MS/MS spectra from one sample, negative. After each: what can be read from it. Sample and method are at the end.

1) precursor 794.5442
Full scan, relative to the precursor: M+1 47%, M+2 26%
strong (>30%): 255.232 [C16H31O2-] 281.248 [C18H33O2-]
medium (5-30%): 282.251
weak (<5%): 168.042 256.235
Best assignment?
A weak lead: PC 34:1, C42H82NO8P, [M+Cl]-. Estimated probability 0.53. RT = 544 s CE 35.

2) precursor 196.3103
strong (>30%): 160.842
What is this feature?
Reads as inorganic or metal-containing ion. Estimated probability 0.80. RT = 544 s CE 35.

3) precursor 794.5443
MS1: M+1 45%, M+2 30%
strong (>30%): 255.232 [C16H31O2-] 281.248 [C18H33O2-]
medium (5-30%): 282.251
weak (<5%): 168.042 256.235
Which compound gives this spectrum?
A weak lead: PC 34:1, C42H82NO8P, [M+Cl]-. Estimated probability 0.53. RT = 545 s CE 35.

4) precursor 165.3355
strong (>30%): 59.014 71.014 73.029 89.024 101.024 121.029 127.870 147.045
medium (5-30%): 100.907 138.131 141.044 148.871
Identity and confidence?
No annotation. RT = 545 s CE 35.

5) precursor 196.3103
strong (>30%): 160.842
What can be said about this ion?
Reads as inorganic or metal-containing ion. Estimated probability 0.80. RT = 545 s CE 35.

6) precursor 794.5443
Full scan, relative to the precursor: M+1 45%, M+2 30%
strong (>30%): 255.232 [C16H31O2-] 281.247 [C18H33O2-]
medium (5-30%): 282.251
weak (<5%): 168.043 256.235
Which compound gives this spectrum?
A weak lead: PC 34:1, C42H82NO8P, [M+Cl]-. Estimated probability 0.53. RT = 546 s CE 35.

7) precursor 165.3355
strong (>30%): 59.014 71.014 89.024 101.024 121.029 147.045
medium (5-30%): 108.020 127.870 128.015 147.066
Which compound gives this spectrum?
No confident match or formula. RT = 546 s CE 35.

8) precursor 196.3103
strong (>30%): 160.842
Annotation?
Reads as inorganic or metal-containing ion. Estimated probability 0.80. RT = 546 s CE 35.

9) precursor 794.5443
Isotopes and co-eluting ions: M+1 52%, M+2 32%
strong (>30%): 255.232 [C16H31O2-] 281.248 [C18H33O2-]
medium (5-30%): 282.251
weak (<5%): 168.042 256.236
Annotation?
A weak lead: PC 34:1, C42H82NO8P, [M+Cl]-. Estimated probability 0.53. RT = 547 s CE 35.

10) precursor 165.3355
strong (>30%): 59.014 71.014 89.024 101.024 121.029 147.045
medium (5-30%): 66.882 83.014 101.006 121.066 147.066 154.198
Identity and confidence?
Not annotated. RT = 547 s CE 35.

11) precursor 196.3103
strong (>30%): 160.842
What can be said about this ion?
Reads as inorganic or metal-containing ion. Estimated probability 0.80. RT = 547 s CE 35.

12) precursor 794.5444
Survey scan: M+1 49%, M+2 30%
strong (>30%): 255.232 [C16H31O2-] 281.248 [C18H33O2-]
medium (5-30%): 282.251
weak (<5%): 168.042 256.235
Which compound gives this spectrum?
A weak lead: PC 34:1, C42H82NO8P, [M+Cl]-. Estimated probability 0.53. RT = 548 s CE 35.

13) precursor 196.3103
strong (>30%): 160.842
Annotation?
Reads as inorganic or metal-containing ion. Estimated probability 0.80. RT = 548 s CE 35.

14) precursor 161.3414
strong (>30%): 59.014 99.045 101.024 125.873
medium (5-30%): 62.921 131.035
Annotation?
Unknown. RT = 548 s CE 35.

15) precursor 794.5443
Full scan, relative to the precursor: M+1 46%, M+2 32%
strong (>30%): 255.232 [C16H31O2-] 281.247 [C18H33O2-]
medium (5-30%): 282.251
weak (<5%): 168.043 256.235
Which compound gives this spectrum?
A weak lead: PC 34:1, C42H82NO8P, [M+Cl]-. Estimated probability 0.53. RT = 549 s CE 35.

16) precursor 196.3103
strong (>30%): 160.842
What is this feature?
Reads as inorganic or metal-containing ion. Estimated probability 0.80. RT = 549 s CE 35.

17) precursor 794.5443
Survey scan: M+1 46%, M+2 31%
strong (>30%): 255.232 [C16H31O2-] 281.248 [C18H33O2-]
medium (5-30%): 282.251
weak (<5%): 168.042 256.235
Best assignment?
A weak lead: PC 34:1, C42H82NO8P, [M+Cl]-. Estimated probability 0.53. RT = 550 s CE 35.

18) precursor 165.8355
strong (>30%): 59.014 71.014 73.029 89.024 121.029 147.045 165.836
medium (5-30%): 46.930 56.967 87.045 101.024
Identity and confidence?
Not annotated. The spectrum may be mixed. RT = 550 s CE 35.

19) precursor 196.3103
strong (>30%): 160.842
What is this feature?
Reads as inorganic or metal-containing ion. Estimated probability 0.80. RT = 550 s CE 35.

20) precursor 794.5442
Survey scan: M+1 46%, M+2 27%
strong (>30%): 255.232 [C16H31O2-] 281.248 [C18H33O2-]
medium (5-30%): 282.251
weak (<5%): 168.042 256.235
Best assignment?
A weak lead: PC 34:1, C42H82NO8P, [M+Cl]-. Estimated probability 0.53. RT = 551 s CE 35.

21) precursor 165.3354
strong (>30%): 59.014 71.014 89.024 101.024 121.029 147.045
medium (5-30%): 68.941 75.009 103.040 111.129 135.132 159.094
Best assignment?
Not annotated. RT = 551 s CE 35.

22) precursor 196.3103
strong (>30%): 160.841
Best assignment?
Reads as inorganic or metal-containing ion. Estimated probability 0.80. RT = 551 s CE 35.

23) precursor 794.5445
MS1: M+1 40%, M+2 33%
strong (>30%): 255.232 [C16H31O2-] 281.247 [C18H33O2-]
medium (5-30%): 256.235 282.251
weak (<5%): 168.042
What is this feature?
A weak lead: PC 34:1, C42H82NO8P, [M+Cl]-. Estimated probability 0.53. RT = 552 s CE 35.

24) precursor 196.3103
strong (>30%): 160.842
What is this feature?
Reads as inorganic or metal-containing ion. Estimated probability 0.80. RT = 552 s CE 35.

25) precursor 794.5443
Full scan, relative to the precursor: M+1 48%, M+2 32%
strong (>30%): 255.232 [C16H31O2-] 281.247 [C18H33O2-]
medium (5-30%): 282.251
weak (<5%): 168.042 224.069 256.235
Best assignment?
A weak lead: PC 34:1, C42H82NO8P, [M+Cl]-. Estimated probability 0.53. RT = 553 s CE 35.

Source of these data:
Acquired on: Thermo Orbitrap Exploris 480
Preparation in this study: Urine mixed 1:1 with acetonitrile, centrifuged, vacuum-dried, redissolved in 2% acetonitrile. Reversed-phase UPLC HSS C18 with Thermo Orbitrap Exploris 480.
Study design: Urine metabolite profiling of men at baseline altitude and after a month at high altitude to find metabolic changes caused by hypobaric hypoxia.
Run type: pooled QC
Sample: material: Urine; sample source: Solvent Mixture
Data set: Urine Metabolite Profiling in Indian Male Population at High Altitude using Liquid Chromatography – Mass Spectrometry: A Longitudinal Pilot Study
